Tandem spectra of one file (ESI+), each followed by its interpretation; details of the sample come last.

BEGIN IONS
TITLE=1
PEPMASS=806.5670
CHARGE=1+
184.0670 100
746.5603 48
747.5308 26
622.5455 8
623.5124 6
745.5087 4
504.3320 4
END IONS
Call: Best ion formula, uncertain: C46H81NO8P+. Some main peaks are unassigned, so the spectrum may be mixed. It comes off at 17.7 min.

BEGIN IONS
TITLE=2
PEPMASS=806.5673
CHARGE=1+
184.0361 100 C4H11NO5P+
746.5131 26 C43H73NO7P+ loss of C3H8O
747.4860 20
622.5079 4
623.4930 4
745.5374 3
END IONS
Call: Tentatively the lipid PC 38:6 (C46H80NO8P, [M+H]+). (p = 0.58). It comes off at 17.9 min.

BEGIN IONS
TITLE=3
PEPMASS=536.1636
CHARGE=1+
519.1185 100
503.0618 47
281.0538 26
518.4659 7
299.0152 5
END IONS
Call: Likely siloxane background ion. This scan alone may not settle the call. (p = 0.93). It comes off at 18.5 min.

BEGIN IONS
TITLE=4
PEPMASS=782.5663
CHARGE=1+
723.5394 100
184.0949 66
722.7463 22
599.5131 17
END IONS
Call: Best ion formula, uncertain: C44H81NO8P+. It comes off at 18.8 min.

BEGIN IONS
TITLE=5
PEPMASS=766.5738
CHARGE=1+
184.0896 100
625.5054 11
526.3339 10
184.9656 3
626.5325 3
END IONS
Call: Best ion formula, uncertain: C44H81NO7P+. This scan alone may not settle the call. It comes off at 19.4 min.

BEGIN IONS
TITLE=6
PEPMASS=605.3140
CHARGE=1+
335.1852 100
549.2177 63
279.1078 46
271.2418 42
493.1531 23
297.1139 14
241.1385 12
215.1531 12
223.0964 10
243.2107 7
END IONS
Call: Best ion formula, uncertain: C33H51O6P2+. It comes off at 20.1 min.

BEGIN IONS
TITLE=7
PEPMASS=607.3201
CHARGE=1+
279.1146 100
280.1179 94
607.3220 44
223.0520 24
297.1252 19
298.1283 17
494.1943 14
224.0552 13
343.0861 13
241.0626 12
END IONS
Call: Best ion formula, uncertain: C33H51O6P2+. The selected precursor is its M+2 isotope peak. It comes off at 20.1 min.

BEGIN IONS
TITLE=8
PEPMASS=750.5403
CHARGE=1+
390.2421 100 C26H32NO2+
361.2551 26
364.2292 23
732.5245 18
387.3204 11
721.2435 5
609.4840 5 C33H70O7P+
END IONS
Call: Ion formula C43H77NO7P+; adduct and structure open. Likely class: Glycerophospholipids. This scan alone may not settle the call. (p = 0.97). It comes off at 20.2 min.

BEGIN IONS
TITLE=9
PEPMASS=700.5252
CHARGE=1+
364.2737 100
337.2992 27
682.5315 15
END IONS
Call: Ion formula C39H75NO7P+; adduct and structure open. Likely class: Glycerophospholipids. This scan alone may not settle the call. (p = 0.97). It comes off at 20.4 min.

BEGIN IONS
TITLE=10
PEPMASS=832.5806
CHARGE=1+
649.5153 100
146.9817 38 C2H5NaO4P+
773.5052 15 C43H75NaO8P+ loss of C3H9N
627.5342 15
341.3049 7 C21H41O3+
648.5656 6
832.5812 4 C46H84NNaO8P+ (precursor)
489.2371 4 C25H39NaO6P+
END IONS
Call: Tentatively the lipid PC 38:4 (C46H84NO8P, [M+Na]+). (p = 0.50). It comes off at 20.7 min.

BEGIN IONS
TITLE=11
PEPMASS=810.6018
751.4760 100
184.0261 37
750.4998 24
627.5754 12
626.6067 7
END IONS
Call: Best ion formula, uncertain: C46H85NO8P+. This scan alone may not settle the call. Some main peaks are unassigned, so the spectrum may be mixed. It comes off at 20.7 min.

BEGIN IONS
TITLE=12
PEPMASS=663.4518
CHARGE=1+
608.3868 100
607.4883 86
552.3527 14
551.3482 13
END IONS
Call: Ion formula C42H64O4P+; adduct and structure open. This scan alone may not settle the call. Some main peaks are unassigned, so the spectrum may be mixed. It comes off at 21.0 min.

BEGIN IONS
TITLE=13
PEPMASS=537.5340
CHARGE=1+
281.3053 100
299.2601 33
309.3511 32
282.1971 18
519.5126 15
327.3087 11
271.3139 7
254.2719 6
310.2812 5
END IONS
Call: Ion formula C34H69N2O2+; adduct and structure open. This scan alone may not settle the call. It comes off at 21.2 min.

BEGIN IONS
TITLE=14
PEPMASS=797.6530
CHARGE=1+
184.0732 100 C5H15NO4P+
185.0768 8
186.0781 4
755.4919 4
124.9996 3
END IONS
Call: Ion formula C46H90N2O6P+; adduct and structure open. This scan alone may not settle the call. (p = 0.91). It comes off at 21.3 min.

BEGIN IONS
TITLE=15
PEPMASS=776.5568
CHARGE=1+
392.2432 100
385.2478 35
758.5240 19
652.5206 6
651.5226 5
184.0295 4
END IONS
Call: Best ion formula, uncertain: C45H79NO7P+. This scan alone may not settle the call. It comes off at 21.3 min.

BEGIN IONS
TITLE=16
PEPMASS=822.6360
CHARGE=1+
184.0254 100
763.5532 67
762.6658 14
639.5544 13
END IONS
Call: Best ion formula, uncertain: C48H89NO7P+. This scan alone may not settle the call. It comes off at 21.6 min.

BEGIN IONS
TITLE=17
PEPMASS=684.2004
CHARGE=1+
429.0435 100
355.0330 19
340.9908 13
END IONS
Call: Likely siloxane background ion. This scan alone may not settle the call. (p = 0.93). It comes off at 21.6 min.

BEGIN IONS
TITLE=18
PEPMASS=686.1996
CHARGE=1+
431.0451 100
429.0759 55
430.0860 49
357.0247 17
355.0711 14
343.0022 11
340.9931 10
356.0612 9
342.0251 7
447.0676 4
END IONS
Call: Likely siloxane background ion. This scan alone may not settle the call. (p = 0.93). It comes off at 21.6 min.

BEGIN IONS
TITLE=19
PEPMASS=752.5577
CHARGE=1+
392.2456 100 C23H37O3P+•
361.2803 26
734.5604 14
627.5583 6
628.6222 4
611.5303 3
END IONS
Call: Best ion formula, uncertain: C43H79NO7P+. This scan alone may not settle the call. (p = 0.60). It comes off at 21.8 min.

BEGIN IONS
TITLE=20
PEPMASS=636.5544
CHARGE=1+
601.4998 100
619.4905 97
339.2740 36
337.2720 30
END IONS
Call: Best ion formula, uncertain: C39H74NO5+. Some main peaks are unassigned, so the spectrum may be mixed. It comes off at 22.3 min.

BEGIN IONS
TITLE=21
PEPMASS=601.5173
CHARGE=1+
601.5195 100 C39H69O4+ (precursor)
95.0853 24 C7H11+
109.1012 17 C8H13+
545.4937 16 C36H65O3+ loss of C3H4O
263.2373 16 C18H31O+
121.1012 13 C9H13+
135.1170 13 C10H15+
123.1169 12 C9H15+
527.4832 11 C36H63O2+ loss of C3H6O2
265.2527 8 C18H33O+
END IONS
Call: Best ion formula, uncertain: C39H69O4+. (p = 0.85). It comes off at 22.3 min.

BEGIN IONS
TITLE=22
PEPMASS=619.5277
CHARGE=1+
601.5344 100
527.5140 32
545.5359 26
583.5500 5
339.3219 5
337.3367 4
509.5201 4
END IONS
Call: Likely inorganic or metal-containing ion. (p = 0.80). It comes off at 22.4 min.

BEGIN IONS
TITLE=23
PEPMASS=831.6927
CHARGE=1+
184.0732 100 C5H15NO4P+
124.9997 4 C2H6O4P+
END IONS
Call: Ion C47H96N2O7P+, likely [M+H]+ of C47H95N2O7P; structure open. (p = 0.85). It comes off at 22.4 min.

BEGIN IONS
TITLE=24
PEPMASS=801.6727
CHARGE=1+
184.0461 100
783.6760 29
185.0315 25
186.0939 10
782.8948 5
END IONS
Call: Best ion formula, uncertain: C46H92N2O6P+. The selected precursor is its M+2 isotope peak. It comes off at 22.5 min.

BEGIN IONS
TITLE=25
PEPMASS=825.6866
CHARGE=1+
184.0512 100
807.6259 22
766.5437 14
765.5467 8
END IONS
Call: Likely the lipid SM 43:3;O2 (C48H93N2O6P, [M+H]+). This scan alone may not settle the call. (p = 0.73). It comes off at 22.6 min.

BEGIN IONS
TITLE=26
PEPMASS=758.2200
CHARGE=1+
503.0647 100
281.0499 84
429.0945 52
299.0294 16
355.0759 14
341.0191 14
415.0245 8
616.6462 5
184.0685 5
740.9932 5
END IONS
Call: Likely siloxane background ion. This scan alone may not settle the call. (p = 0.93). It comes off at 22.6 min.

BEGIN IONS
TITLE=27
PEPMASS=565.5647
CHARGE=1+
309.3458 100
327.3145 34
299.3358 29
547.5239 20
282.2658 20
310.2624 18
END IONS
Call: Ion formula C36H73N2O2+; adduct and structure open. This scan alone may not settle the call. Some main peaks are unassigned, so the spectrum may be mixed. It comes off at 22.7 min.

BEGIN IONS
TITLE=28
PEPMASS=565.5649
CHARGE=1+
310.3101 100 C20H40NO+
282.2791 98 C18H36NO+
299.3056 33 C18H39N2O+
327.3367 31 C20H43N2O+
281.2950 22 C18H37N2+
309.3263 22 C20H41N2+
END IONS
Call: [M+H]+ of C36H72N2O2; probably N-[2-(hexadecanoylamino)ethyl]octadecanamide, CCCCCCCCCCCCCCCCCC(=O)NCCNC(=O)CCCCCCCCCCCCCCC or a near isomer. Likely class: Fatty Acyls. (p = 0.73). It comes off at 22.8 min.
Structure candidates for C36H72N2O2 [M+H]+, most likely first: 73% N-[2-(hexadecanoylamino)ethyl]octadecanamide, CCCCCCCCCCCCCCCCCC(=O)NCCNC(=O)CCCCCCCCCCCCCCC | 27% not listed

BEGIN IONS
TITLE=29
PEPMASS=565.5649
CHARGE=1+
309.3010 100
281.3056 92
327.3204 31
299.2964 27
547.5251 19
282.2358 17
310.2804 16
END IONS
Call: Ion formula C36H73N2O2+; adduct and structure open. This scan alone may not settle the call. It comes off at 22.8 min.

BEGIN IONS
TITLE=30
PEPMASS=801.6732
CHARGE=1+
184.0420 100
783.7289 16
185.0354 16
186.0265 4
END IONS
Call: Best ion formula, uncertain: C46H92N2O6P+. The selected precursor is its M+2 isotope peak. It comes off at 22.8 min.

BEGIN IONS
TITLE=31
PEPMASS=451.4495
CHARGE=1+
451.4510 100 C30H59O2+ (precursor)
397.4038 77 C26H53O2+ loss of C4H6
95.0852 24 C7H11+
109.1010 19 C8H13+
97.1009 18 C7H13+
398.4072 15
123.1168 13 C9H15+
111.1167 11 C8H15+
137.1325 6 C10H17+
139.1116 6 C9H15O+
END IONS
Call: Best ion formula, uncertain: C30H59O2+. Another ion of the same compound would help confirm this. (p = 0.64). It comes off at 22.9 min.

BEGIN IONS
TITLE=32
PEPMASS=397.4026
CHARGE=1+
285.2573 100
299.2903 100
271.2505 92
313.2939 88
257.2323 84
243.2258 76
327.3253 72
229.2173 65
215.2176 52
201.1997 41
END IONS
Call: Best ion formula, uncertain: C26H53O2+. Some main peaks are unassigned, so the spectrum may be mixed. It comes off at 23.0 min.

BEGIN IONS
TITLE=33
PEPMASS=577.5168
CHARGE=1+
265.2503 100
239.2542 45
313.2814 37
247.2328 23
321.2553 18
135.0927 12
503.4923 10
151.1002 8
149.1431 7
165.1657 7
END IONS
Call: Best ion formula, uncertain: C37H69O4+. This scan alone may not settle the call. It comes off at 23.1 min.

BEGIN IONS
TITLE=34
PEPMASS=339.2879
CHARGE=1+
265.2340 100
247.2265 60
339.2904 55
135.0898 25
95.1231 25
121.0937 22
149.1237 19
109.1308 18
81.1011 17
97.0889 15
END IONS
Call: Ion formula C21H39O3+; adduct and structure open. This scan alone may not settle the call. Some main peaks are unassigned, so the spectrum may be mixed. It comes off at 23.2 min.

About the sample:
Organism or sample type: Homo sapiens
Method: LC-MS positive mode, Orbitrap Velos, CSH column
Extract: modified Folch chloroform/methanol
Material: plasma
Study: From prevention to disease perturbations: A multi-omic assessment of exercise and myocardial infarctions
